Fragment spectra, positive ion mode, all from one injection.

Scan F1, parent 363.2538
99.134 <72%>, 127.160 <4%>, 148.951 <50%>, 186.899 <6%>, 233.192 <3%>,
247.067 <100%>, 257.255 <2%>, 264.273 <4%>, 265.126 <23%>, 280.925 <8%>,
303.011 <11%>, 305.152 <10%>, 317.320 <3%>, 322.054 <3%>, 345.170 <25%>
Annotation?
Composition C22H35O4+; not identified further. A better scan would help confirm this. Much of the strong signal is not assigned to this ion. RT 1.6 min.

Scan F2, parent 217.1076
111.044 <10%> = C6H7O2+, 121.833 <2%>, 129.055 <4%> = C6H9O3+ (C4H8O2 lost), 138.897 <2%>, 150.885 <2%>,
155.071 <38%> = C8H11O3+ (C2H6O2 lost), 158.014 <2%>, 165.170 <2%>, 166.115 <2%>, 173.081 <29%> = C8H13O4+ (C2H4O lost),
199.096 <5%> = C10H15O4+ (H2O lost), 204.941 <2%>, 217.107 <100%> = C10H17O5+ (precursor)
Identity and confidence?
Best ion formula, uncertain: C10H17O5+. This spectrum alone may not be enough to confirm it. (p = 0.58). RT 1.7 min.
Candidates, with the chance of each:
bis(2-hydroxyethyl) hexanedioate, O=C(CCCCC(=O)OCCO)OCCO as [M+H-H2O]+: 0.07
Lactone G (AA-DEG), O=C1CCCCC(=O)OCCOCCO1 as [M+H]+: 0.07
6-[2-(2-hydroxyethoxy)ethoxy]-6-oxohexanoic acid, O=C(O)CCCCC(=O)OCCOCCO as [M+H-H2O]+: 0.05
other: 0.81

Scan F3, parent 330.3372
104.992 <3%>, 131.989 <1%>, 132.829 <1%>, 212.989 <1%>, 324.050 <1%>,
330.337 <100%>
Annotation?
Best ion formula, uncertain: C20H44NO2+. RT 1.7 min.

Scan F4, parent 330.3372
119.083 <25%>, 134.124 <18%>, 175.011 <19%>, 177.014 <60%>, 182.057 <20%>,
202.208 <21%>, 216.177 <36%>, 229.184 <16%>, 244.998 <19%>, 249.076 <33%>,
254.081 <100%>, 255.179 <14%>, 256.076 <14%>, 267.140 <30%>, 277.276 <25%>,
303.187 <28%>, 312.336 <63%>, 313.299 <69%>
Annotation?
Best ion formula, uncertain: C20H44NO2+. Much of the strong signal is not assigned to this ion. RT 1.7 min.

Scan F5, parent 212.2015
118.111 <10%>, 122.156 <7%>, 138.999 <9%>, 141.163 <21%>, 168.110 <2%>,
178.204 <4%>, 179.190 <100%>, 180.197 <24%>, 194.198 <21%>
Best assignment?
Best ion formula, uncertain: C13H26NO+. Much of the strong signal is not assigned to this ion. RT 1.7 min.

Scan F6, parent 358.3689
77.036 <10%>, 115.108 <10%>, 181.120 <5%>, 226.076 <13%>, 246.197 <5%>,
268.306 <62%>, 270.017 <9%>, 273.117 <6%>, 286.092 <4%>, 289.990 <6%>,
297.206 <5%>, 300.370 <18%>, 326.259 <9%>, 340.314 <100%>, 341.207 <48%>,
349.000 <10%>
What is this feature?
Best ion formula, uncertain: C22H48NO2+. A better scan would help confirm this. Much of the strong signal is not assigned to this ion. RT 1.7 min.

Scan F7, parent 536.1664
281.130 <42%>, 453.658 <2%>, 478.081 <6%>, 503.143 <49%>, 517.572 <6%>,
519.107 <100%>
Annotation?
Likely siloxane background ion. A better scan would help confirm this. (p = 0.93). RT 1.8 min.

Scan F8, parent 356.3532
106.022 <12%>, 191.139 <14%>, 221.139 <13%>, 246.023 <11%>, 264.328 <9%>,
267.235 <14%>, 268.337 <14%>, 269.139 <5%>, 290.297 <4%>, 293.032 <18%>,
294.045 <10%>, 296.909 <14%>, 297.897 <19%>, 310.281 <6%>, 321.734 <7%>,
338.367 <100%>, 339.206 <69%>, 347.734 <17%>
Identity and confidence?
Best ion formula, uncertain: C22H46NO2+. Much of the strong signal is not assigned to this ion. RT 1.8 min.

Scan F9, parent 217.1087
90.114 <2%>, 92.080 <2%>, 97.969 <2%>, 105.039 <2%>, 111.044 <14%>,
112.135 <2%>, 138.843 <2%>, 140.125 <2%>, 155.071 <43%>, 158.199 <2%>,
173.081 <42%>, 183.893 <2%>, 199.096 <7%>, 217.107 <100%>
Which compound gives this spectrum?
By mass alone: 155.071 C8H11O3+, 111.044 C6H7O2+. RT 1.9 min.

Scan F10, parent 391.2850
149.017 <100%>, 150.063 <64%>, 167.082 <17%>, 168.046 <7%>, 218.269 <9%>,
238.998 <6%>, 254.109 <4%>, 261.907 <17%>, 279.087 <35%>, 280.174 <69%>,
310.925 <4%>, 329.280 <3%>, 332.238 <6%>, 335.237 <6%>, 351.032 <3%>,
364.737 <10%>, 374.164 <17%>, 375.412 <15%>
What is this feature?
Best ion formula, uncertain: C24H39O4+. A better scan would help confirm this. Much of the strong signal is not assigned to this ion. RT 1.9 min.

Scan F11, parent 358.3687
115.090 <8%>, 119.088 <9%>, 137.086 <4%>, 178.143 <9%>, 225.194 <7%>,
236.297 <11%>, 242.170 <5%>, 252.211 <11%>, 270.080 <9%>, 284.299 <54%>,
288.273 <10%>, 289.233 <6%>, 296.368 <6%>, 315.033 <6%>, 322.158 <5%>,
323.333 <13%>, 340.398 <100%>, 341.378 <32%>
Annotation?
Best ion formula, uncertain: C22H48NO2+. Much of the strong signal is not assigned to this ion. RT 1.9 min.

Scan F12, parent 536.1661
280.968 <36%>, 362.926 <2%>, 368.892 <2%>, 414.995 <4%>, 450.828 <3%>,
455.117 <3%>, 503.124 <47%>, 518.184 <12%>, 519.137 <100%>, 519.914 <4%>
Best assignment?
Likely siloxane background ion. A better scan would help confirm this. (p = 0.93). RT 2.0 min.

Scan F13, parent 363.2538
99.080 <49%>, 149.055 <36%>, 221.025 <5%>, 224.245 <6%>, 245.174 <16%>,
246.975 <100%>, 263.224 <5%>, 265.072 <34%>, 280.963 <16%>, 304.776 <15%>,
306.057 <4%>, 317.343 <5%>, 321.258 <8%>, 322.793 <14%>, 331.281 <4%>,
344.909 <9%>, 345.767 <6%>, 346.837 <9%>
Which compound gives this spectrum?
Best ion formula, uncertain: C22H35O4+. A better scan would help confirm this. Much of the strong signal is not assigned to this ion. RT 2.0 min.

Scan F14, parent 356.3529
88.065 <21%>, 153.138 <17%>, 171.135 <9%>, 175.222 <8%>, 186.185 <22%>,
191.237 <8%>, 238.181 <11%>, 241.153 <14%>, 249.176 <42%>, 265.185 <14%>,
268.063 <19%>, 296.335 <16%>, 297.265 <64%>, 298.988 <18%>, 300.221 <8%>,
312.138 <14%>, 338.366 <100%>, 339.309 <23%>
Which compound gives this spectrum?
Best ion formula, uncertain: C22H46NO2+. Much of the strong signal is not assigned to this ion. RT 2.0 min.

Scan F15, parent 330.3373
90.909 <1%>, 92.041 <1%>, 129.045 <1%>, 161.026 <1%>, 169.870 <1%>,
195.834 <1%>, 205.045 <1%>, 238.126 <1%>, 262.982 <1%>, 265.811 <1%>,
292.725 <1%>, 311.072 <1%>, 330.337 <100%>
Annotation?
Best ion formula, uncertain: C20H44NO2+. A better scan would help confirm this. RT 2.1 min.

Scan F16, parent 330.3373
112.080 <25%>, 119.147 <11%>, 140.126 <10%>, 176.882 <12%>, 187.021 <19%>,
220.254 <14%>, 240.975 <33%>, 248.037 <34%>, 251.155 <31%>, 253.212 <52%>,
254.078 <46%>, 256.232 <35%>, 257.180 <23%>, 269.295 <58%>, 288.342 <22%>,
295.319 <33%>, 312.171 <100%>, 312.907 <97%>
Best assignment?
Best ion formula, uncertain: C20H44NO2+. Much of the strong signal is not assigned to this ion. RT 2.1 min.

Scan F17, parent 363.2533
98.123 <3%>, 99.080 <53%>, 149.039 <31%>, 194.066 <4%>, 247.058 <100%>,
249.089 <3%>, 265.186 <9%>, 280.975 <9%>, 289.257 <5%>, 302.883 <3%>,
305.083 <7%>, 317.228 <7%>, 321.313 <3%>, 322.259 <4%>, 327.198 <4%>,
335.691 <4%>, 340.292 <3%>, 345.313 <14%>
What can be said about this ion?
C22H35O4+; most likely C22H34O4 as [M+H]+. No structure assigned. Much of the strong signal is not assigned to this ion. RT 2.2 min.

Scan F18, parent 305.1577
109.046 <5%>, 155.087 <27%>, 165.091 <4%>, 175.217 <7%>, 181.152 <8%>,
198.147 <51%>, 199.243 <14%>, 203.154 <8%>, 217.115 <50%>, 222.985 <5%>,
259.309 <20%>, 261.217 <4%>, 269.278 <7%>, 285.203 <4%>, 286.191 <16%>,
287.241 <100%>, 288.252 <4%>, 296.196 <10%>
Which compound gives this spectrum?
Composition C12H26NaO7+; not identified further. This ion alone may not settle the call. Much of the strong signal is not assigned to this ion. RT 2.5 min.

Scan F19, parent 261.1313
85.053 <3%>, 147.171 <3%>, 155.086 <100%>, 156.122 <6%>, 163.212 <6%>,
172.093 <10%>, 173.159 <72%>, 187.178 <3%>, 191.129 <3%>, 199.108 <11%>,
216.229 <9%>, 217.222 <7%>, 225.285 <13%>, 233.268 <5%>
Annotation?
Best ion formula, uncertain: C10H22NaO6+. A better scan would help confirm this. Much of the strong signal is not assigned to this ion. RT 2.5 min.

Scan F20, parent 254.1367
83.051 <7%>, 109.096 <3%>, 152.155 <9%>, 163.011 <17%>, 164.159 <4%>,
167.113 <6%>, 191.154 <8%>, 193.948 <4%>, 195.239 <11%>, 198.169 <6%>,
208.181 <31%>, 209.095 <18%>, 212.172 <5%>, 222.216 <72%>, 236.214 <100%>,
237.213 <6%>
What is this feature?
Best ion formula, uncertain: C11H21NNaO4+. This ion alone may not settle the call. Much of the strong signal is not assigned to this ion. RT 2.6 min.

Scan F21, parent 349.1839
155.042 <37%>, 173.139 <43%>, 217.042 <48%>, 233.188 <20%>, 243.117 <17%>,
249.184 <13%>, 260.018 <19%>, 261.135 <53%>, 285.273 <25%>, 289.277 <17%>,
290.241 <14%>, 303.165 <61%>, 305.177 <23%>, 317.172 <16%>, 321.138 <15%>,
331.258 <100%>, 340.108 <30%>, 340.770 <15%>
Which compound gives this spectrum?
Composition C14H30NaO8+; not identified further. This ion alone may not settle the call. Much of the strong signal is not assigned to this ion. RT 2.6 min.

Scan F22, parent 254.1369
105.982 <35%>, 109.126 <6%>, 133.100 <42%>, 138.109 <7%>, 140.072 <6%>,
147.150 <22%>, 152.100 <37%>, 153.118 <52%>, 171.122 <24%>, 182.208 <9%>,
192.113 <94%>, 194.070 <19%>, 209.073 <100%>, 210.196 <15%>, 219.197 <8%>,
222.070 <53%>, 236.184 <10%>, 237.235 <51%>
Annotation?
Best ion formula, uncertain: C11H21NNaO4+. This ion alone may not settle the call. Much of the strong signal is not assigned to this ion. RT 2.7 min.

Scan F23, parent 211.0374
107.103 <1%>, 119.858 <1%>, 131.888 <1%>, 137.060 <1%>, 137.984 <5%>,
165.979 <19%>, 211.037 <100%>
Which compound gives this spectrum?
Likely inorganic or metal-containing ion. (p = 0.65). RT 2.7 min.

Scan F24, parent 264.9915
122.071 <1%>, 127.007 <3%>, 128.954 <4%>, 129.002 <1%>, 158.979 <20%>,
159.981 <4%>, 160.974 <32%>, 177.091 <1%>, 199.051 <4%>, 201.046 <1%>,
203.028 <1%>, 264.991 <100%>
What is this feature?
Likely inorganic or metal-containing ion. (p = 0.65). RT 2.8 min.

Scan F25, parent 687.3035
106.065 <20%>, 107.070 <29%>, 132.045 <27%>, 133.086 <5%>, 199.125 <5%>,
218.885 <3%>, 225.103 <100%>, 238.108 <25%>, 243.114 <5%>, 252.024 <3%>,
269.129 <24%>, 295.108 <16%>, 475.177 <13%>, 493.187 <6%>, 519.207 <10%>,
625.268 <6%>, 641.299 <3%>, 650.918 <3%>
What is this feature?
By mass alone: 107.070 C4H11O3+, 106.065 C7H8N+. Ranked ion formulas (unconfirmed): C37H43N4O9+ (score 0.13, explains 86%). RT 2.9 min.

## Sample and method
Organism: Homo sapiens
MS platform: LTQ Orbitrap Velos
Sample metadata: material: cells; time: 48 h; strain: HEK293T; treatment: viral protein NSP5 C145A mutant plasmid
Title: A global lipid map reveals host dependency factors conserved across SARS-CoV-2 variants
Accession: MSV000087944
